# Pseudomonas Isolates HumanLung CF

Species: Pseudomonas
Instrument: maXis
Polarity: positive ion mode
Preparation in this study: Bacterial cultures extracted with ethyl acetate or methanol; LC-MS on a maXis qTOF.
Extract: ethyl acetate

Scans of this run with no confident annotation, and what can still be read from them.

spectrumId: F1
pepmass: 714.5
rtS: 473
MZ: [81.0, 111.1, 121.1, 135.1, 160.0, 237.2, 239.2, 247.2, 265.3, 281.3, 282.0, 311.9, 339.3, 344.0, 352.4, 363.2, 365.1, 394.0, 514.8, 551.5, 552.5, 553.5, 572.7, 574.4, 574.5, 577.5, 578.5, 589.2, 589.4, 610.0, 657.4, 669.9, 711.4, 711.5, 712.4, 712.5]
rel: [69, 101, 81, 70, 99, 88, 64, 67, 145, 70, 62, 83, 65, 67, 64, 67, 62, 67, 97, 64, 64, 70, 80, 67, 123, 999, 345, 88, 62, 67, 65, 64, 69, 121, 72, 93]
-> Tentatively the lipid PE 35:1 (C40H78NO8P, [M+H-H2O]+).

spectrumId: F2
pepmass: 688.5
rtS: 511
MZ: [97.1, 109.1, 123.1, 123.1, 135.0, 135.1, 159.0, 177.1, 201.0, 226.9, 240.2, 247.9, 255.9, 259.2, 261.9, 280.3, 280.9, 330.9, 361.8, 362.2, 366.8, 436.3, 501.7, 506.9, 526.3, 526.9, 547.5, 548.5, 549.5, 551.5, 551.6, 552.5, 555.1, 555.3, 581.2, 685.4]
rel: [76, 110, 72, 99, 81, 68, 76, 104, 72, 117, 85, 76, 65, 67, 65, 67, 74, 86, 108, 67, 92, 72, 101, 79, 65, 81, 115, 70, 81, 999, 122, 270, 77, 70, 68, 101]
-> Ion formula probably C38H75NO7P+.

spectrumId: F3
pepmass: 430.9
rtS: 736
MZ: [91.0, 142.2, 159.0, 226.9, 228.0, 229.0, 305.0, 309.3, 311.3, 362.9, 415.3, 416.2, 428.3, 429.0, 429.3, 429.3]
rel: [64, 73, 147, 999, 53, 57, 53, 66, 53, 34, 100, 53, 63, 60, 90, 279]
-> Likely inorganic or metal-containing ion.

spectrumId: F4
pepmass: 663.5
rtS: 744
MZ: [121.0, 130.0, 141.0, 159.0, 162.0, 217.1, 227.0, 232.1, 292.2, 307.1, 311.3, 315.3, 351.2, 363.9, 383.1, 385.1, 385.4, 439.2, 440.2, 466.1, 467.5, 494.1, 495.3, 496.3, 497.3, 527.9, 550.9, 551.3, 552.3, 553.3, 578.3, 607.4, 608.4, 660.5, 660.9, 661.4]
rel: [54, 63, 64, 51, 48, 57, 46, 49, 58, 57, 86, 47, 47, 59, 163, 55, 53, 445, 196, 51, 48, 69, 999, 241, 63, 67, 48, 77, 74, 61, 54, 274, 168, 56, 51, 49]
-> Ion formula probably C36H68N2NaO7+. This spectrum alone may not be enough to confirm it.

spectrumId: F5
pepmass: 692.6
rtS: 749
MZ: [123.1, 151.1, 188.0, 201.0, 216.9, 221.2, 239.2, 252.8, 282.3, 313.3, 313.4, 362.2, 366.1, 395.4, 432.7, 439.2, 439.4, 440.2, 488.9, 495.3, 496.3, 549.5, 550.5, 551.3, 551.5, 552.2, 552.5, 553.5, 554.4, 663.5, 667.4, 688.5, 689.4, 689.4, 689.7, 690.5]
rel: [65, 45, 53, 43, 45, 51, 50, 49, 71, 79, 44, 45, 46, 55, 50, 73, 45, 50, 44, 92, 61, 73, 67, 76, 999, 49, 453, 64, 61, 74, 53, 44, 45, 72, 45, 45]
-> Ion formula probably C38H79NO7P+. This scan alone may not settle the call.
